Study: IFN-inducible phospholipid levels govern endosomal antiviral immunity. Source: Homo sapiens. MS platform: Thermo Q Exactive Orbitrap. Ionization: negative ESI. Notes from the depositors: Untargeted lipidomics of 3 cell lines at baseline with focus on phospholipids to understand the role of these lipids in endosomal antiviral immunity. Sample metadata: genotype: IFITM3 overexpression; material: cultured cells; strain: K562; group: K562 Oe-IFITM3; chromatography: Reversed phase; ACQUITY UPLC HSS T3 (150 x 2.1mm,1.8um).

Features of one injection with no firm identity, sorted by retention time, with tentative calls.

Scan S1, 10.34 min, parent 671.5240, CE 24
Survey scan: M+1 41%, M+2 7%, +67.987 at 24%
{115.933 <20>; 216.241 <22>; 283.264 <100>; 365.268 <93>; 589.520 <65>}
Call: Candidate ion formulas, none certain: C42H71O6- (score 0.41, explains 75%). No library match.

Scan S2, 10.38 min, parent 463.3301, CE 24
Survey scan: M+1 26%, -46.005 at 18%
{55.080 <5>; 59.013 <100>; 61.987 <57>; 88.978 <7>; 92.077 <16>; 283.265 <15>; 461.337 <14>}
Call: Precursor loses C6H12O6 to 283.265. No formula scored well. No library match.

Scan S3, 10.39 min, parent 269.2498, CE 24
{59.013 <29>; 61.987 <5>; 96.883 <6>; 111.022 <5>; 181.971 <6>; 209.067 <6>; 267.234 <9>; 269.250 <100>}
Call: Ion formula C17H33O2-; adduct and structure open. The spectrum may be mixed.

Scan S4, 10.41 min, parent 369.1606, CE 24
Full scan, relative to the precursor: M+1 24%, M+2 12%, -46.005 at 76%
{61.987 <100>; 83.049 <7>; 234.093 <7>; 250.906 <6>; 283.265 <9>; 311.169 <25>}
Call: Candidate ion formulas, none certain: C16H25N4O4S- (score 0.10, explains 78%). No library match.

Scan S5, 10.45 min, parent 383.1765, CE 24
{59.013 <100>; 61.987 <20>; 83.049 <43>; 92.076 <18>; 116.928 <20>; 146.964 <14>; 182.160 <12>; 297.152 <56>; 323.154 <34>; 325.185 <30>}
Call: Precursor loses C2H4O2 to 323.154. No formula scored well. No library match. The spectrum may be mixed.

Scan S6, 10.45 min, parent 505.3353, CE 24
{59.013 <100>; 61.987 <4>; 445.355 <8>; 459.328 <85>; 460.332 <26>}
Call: Precursor loses CH2O2 to 459.328. No formula scored well. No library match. The spectrum may be mixed.

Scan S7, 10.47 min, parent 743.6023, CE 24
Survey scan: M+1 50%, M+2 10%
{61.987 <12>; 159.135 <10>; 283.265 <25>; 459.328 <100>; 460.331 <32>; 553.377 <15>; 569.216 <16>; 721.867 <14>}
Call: Candidate ion formulas, none certain: C43H84O7P- (score 0.20, explains 53%). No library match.

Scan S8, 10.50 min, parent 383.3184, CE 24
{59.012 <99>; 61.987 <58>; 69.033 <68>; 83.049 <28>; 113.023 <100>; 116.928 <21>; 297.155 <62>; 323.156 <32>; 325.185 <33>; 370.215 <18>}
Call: Tentative composition C23H43O4-. The spectrum may be mixed.

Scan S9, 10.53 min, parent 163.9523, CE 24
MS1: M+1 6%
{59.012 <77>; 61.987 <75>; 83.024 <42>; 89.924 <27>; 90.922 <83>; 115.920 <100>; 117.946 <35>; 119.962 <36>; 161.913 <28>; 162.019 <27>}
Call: Reads as inorganic or metal-containing ion. Confidence 0.80.

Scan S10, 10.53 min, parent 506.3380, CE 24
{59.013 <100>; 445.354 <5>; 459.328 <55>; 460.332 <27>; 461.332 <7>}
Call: Candidate ion formulas, none certain: C31H44N3O3- (score 0.39, explains 71%). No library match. The spectrum may be mixed.

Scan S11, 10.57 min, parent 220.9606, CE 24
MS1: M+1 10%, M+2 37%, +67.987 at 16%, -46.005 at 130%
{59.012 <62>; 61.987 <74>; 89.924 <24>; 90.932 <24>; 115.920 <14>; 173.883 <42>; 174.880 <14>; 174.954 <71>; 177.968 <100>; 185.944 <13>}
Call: Reads as inorganic or metal-containing ion. Confidence 0.80.

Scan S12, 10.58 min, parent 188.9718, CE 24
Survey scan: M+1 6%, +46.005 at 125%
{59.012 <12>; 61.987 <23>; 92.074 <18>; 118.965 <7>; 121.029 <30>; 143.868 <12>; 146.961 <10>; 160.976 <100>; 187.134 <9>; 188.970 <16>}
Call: Precursor loses CO to 160.976, C2H2O to 146.961. No formula scored well. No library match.

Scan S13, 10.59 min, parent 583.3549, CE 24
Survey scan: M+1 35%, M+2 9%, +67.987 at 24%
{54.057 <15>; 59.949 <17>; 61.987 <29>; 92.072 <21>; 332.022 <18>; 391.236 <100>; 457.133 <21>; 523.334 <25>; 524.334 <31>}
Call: Precursor loses C2H4O2 to 523.334. No formula scored well. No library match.

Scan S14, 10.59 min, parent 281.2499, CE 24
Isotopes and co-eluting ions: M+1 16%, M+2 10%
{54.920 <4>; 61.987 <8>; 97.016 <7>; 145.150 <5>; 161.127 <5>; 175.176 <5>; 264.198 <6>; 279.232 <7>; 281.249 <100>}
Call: Tentative composition C18H33O2-. A better scan would help confirm this.

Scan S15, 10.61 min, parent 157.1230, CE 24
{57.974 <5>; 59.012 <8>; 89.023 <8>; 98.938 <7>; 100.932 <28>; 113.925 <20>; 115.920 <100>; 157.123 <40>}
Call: Tentative composition C9H17O2-. Much of the strong signal is not assigned to this ion. The spectrum may be mixed.

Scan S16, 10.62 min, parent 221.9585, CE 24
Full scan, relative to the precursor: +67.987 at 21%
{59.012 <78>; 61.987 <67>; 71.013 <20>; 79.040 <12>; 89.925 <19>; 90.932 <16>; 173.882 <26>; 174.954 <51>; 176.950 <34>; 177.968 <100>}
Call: Reads as inorganic or metal-containing ion. Confidence 0.80.

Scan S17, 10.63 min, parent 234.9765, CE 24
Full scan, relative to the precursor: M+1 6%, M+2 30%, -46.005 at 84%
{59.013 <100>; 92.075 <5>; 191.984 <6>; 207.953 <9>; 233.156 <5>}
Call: Candidate ion formulas, none certain: C6H4ClN2O6- (score 0.58, explains 55%); C4H9ClO7P- (score 0.11, explains 55%). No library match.

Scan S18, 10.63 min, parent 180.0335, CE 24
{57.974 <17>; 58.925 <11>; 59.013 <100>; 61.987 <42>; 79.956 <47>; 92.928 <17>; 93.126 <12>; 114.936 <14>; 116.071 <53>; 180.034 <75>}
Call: No formula scored well. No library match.

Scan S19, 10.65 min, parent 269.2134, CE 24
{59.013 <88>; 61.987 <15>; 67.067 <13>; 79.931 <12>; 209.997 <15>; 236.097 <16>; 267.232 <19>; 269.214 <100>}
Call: Candidate ion formulas, none certain: C16H29O3- (score 0.20, explains 29%). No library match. The spectrum may be mixed.

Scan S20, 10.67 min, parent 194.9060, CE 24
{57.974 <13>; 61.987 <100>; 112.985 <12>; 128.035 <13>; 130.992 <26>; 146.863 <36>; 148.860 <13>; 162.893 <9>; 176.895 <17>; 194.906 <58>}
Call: Reads as inorganic or metal-containing ion. Confidence 0.80.

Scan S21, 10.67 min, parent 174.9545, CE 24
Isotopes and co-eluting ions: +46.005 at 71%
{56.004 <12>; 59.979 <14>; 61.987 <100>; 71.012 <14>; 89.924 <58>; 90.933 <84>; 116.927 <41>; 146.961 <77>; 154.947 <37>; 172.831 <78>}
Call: Reads as inorganic or metal-containing ion. Confidence 0.80.

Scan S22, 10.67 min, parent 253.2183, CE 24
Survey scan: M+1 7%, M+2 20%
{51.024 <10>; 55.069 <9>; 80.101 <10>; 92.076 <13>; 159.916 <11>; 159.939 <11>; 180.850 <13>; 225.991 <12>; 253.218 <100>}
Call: Tentative composition C16H29O2-. May be an in-source fragment.

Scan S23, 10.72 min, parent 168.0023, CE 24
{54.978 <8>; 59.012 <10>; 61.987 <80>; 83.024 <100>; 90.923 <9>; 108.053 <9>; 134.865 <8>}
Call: No formula scored well. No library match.

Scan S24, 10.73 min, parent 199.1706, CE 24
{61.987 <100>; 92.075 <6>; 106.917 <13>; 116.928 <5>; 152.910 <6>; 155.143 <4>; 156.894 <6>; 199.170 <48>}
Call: Reads as inorganic or metal-containing ion. Confidence 0.80. The spectrum may be mixed.

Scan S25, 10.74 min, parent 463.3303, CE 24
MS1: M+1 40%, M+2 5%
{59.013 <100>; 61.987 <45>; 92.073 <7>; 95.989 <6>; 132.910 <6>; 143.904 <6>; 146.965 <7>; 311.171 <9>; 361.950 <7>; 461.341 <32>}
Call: No formula scored well. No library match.

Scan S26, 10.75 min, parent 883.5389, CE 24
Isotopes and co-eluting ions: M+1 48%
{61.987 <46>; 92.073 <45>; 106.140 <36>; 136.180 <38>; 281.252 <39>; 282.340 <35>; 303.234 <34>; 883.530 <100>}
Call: Tentative composition C47H80O13P-. A better scan would help confirm this. Much of the strong signal is not assigned to this ion.

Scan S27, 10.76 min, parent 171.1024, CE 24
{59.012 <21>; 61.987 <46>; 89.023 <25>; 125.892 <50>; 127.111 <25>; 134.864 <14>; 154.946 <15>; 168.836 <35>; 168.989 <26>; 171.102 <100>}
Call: Tentative composition C9H15O3-. The call may need more than this one scan. The spectrum may be mixed.

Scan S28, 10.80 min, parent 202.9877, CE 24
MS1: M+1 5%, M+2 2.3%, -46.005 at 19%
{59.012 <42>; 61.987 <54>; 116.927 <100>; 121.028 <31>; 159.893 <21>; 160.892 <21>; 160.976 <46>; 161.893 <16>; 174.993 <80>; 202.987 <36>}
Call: Precursor loses CO to 174.993, C2H2O to 160.976. No formula scored well. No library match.

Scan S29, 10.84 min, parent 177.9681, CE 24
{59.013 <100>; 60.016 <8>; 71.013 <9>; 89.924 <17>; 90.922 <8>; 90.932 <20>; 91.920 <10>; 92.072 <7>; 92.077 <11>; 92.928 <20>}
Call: Reads as inorganic or metal-containing ion. Confidence 0.80.

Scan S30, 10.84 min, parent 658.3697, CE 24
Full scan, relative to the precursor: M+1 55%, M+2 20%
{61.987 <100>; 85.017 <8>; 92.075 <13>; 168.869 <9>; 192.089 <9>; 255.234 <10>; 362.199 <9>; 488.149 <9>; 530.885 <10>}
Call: Candidate ion formulas, none certain: C33H57NO10P- (score 0.33, explains 74%). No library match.

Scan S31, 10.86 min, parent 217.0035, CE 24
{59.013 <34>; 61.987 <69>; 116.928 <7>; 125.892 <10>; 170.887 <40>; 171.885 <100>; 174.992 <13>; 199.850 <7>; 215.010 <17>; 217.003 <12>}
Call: No formula scored well. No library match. The spectrum may be mixed.

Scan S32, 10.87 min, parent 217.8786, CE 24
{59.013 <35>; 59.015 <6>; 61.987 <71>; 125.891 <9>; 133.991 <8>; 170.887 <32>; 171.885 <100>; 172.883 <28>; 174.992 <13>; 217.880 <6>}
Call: Reads as inorganic or metal-containing ion. Confidence 0.80.

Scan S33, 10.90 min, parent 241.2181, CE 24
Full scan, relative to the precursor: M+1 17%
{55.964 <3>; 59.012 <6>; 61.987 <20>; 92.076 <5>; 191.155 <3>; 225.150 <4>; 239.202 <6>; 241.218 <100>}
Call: Tentative composition C15H29O2-. A better scan would help confirm this.

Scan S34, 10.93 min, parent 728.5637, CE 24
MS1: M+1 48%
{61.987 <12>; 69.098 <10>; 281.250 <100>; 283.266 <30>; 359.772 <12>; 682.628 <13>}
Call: Tentative composition C41H79NO7P-. Class: Glycerophospholipids. Confidence 0.86.
Peaks: 281.250 C18H33O2-; 283.266 C18H35O2-
